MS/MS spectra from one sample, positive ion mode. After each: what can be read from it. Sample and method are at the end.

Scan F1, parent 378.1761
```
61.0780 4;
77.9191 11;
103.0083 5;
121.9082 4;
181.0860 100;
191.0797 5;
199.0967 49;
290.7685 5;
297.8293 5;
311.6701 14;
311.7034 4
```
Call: Tentatively Deoxyloganic acid (Not validated), CC1CCC2C(C(=O)O)=COC(OC3OC(CO)C(O)C(O)C3O)C12 or a related isomer (C16H24O9, [M+NH4]+). Estimated probability 0.57. Retention 80 s.
Ranked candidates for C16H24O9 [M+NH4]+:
Deoxyloganic acid (Not validated), CC1CCC2C(C(=O)O)=COC(OC3OC(CO)C(O)C(O)C3O)C12 (57%)
none of these (43%)
Fragment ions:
181.0860 = C10H13O3+
199.0967 = C10H15O4+

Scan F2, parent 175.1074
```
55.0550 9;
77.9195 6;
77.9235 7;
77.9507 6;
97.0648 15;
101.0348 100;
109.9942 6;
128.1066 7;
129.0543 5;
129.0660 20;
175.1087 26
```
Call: C7H15N2O3+; most likely C7H14N2O3 as [M+H]+. No structure assigned. This scan alone may not settle the call. Estimated probability 0.78. Retention 81 s.
Ranked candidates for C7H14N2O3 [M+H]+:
4,5-diethoxyimidazolidin-2-one, CCOC1NC(=O)NC1OCC (24%)
none of these (76%)
Fragment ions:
55.0550 = C4H7+
97.0648 = C6H9O+ (loss of CH6N2O2)
101.0348 = C3H5N2O2+ (loss of C4H10O)
129.0543 = C6H9O3+ (loss of CH6N2)
129.0660 = C5H9N2O2+ (loss of C2H6O)
175.1087 = C7H15N2O3+ precursor

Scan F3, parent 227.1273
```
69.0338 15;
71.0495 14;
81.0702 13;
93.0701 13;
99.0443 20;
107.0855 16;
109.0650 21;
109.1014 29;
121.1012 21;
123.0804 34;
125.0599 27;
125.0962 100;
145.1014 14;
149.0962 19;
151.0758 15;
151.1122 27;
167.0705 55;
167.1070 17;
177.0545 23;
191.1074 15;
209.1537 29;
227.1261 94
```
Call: Losses from the precursor: 2 H2O to 191.1074, C2H4O2 to 167.1070, C6H10O4 to 81.0702. Formula candidates: C12H19O4+ (score 0.63, explains 90%). Assuming C12H19O4+: fragments: 191.1074 C12H15O2+, 167.1070 C10H15O2+, 167.0705 C9H11O3+, 151.1122 C10H15O+, 151.0758 C9H11O2+, 149.0962 C10H13O+, 145.1014 C11H13+, 125.0962 C8H13O+, 125.0599 C7H9O2+, 121.1012 C9H13+, 109.1014 C8H13+, 109.0650 C7H9O+, 107.0855 C8H11+, 99.0443 C5H7O2+, 93.0701 C7H9+, 81.0702 C6H9+, 71.0495 C4H7O+, 69.0338 C4H5O+. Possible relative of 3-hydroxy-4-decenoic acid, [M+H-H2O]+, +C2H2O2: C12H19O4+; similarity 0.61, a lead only. Retention 93 s.

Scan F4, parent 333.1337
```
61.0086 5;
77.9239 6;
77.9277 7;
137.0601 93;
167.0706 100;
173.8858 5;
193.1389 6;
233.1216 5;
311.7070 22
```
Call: Tentative composition C18H21O6+. Estimated probability 0.84. Retention 93 s.
Fragment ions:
137.0601 = C8H9O2+
167.0706 = C9H11O3+

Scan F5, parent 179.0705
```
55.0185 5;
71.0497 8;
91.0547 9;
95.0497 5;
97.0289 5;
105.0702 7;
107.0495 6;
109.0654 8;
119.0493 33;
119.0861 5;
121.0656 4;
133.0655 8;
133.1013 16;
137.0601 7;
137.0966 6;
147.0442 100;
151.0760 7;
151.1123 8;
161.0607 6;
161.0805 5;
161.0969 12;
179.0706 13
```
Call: Tentatively Methyl 4-hydroxycinnamate, COC(=O)C=Cc1ccc(O)cc1 or a related isomer (C10H10O3, [M+H]+). Estimated probability 0.53. Retention 95 s.
Ranked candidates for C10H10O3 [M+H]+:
Methyl 4-hydroxycinnamate, COC(=O)C=Cc1ccc(O)cc1 (39%)
Coniferyl aldehyde, COc1cc(C=CC=O)ccc1O (7%)
none of these (54%)
Fragment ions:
55.0185 = C3H3O+
71.0497 = C4H7O+
91.0547 = C7H7+ (loss of C3H4O3)
95.0497 = C6H7O+ (loss of C4H4O2)
97.0289 = C5H5O2+ (loss of C5H6O)
105.0702 = C8H9+ (loss of C2H2O3)
107.0495 = C7H7O+ (loss of C3H4O2)
109.0654 = C7H9O+ (loss of C3H2O2)
119.0493 = C8H7O+ (loss of C2H4O2)
133.0655 = C9H9O+ (loss of CH2O2)
137.0601 = C8H9O2+ (loss of C2H2O)
147.0442 = C9H7O2+ (loss of CH4O)
151.0760 = C9H11O2+ (loss of CO)
161.0607 = C10H9O2+ (loss of H2O)
179.0706 = C10H11O3+ precursor

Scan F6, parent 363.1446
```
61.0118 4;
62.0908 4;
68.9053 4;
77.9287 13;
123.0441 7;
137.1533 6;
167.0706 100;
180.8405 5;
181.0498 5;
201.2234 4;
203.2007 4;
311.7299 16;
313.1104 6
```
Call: C19H23O7+; most likely C19H22O7 as [M+H]+. No structure assigned. This scan alone may not settle the call. Estimated probability 0.91. Retention 101 s.
Fragment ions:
123.0441 = C7H7O2+
167.0706 = C9H11O3+
181.0498 = C9H9O4+

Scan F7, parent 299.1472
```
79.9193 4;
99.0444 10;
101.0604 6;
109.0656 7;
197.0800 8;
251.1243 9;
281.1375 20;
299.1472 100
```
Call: Ion formula C13H24NaO6+; adduct and structure open. This scan alone may not settle the call. Retention 106 s.

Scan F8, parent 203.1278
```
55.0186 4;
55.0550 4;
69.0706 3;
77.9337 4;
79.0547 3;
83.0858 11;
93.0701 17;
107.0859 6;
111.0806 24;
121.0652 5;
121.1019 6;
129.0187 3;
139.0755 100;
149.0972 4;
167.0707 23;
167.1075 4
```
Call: Tentatively Sebacic acid, O=C(O)CCCCCCCCC(=O)O or a related isomer (C10H18O4, [M+H]+). Estimated probability 0.53. Retention 110 s.
Ranked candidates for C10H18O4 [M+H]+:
Sebacic acid, O=C(O)CCCCCCCCC(=O)O (44%)
none of these (56%)
Fragment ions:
83.0858 = C6H11+
93.0701 = C7H9+
107.0859 = C8H11+ (loss of C2H8O4)
111.0806 = C7H11O+ (loss of C3H8O3)
121.0652 = C8H9O+ (loss of C2H10O3)
121.1019 = C9H13+ (loss of CH6O4)
139.0755 = C8H11O2+ (loss of C2H8O2)

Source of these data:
Sample origin: Homo sapiens
Acquired on: Q Exactive
Study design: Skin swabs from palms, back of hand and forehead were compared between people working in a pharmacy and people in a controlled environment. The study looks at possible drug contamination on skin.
Material: skin swab
Study: Pharm vs Control Skin study
Tags: Skin, Metabolomics, Drugs
